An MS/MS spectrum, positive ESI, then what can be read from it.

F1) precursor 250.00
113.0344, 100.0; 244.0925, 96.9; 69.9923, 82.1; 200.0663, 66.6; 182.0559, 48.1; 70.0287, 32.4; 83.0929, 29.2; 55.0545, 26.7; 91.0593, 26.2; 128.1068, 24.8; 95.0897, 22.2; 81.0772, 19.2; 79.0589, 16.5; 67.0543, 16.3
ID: Likely siloxane background ion. This scan alone may not settle the call. Eluted at 16.2 min.

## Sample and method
Organism listed for the study: Air samples (PM2.5)
MS platform: Q Exactive HF-X
Study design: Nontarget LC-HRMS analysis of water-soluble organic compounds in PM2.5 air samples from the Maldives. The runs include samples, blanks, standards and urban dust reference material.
Extract: water (water-soluble organic compounds)
Material: PM2.5 air particulate
Study: MCOH LC-Orbitrap HRMS ESI+ WSOC Dataset
Accession: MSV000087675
